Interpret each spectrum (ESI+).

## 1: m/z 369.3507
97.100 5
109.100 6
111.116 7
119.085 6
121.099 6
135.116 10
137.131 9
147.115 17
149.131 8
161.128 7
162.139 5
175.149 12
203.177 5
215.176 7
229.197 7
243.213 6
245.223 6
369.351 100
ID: Assigned ions: 149.131 C11H17+, 137.131 C10H17+, 135.116 C10H15+, 111.116 C8H15+. Composition C27H45+; not identified further. Observed at 698 s.

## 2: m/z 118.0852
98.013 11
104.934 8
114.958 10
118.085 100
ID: Ion formula probably C5H12NO2+. A better scan would help confirm this. Observed at 705 s.

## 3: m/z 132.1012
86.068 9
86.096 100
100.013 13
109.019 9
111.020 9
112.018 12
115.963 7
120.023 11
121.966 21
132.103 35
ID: Losses from the precursor: CH2O2 to 86.096. Ion C6H14NO2+, likely [M+H]+ of C6H13NO2; structure open. Likely class: Carboxylic acids and derivatives. A better scan would help confirm this. Estimated probability 0.92. Observed at 712 s.
Ranked candidates for C6H13NO2 [M+H]+: Leucine, CC(C)CC(N)C(=O)O, p=0.16; Isoleucine, CCC(C)C(N)C(=O)O, p=0.03; other, p=0.81

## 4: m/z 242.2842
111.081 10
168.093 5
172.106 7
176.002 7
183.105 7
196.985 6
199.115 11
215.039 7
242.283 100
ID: Ion formula probably C16H36N+. Observed at 715 s.

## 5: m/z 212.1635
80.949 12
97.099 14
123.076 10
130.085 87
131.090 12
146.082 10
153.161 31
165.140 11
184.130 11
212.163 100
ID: Composition C12H22NO2+; not identified further. A better scan would help confirm this. Observed at 720 s.

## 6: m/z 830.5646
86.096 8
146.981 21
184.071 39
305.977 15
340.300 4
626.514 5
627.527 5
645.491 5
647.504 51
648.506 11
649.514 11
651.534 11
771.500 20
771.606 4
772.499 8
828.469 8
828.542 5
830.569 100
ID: Main product ions: 651.534 C43H71O4+, 647.504 C43H67O4+, 146.981 C2H5NaO4P+. Likely the lipid PC 38:5 (C46H82NO8P, [M+Na]+). Estimated probability 0.88. Observed at 721 s.

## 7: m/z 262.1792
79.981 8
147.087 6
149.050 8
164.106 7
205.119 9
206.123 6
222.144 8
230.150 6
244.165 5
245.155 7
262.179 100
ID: Composition C16H24NO2+; not identified further. Observed at 728 s.

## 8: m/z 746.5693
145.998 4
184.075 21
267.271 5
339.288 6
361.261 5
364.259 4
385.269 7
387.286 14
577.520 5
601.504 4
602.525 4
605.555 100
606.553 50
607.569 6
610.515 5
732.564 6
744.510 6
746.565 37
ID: Peaks explained: 606.553 C35H77NO4P+, 387.286 C25H39O3+, 385.269 C18H42O6P+, 184.075 C12H10NO+. Composition C41H81NO8P+; not identified further. Observed at 734 s.

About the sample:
Organism or sample type: Mus musculus
MS platform: Bruker impact HD (Q-TOF)
Time: embryonic day 15.5
Study: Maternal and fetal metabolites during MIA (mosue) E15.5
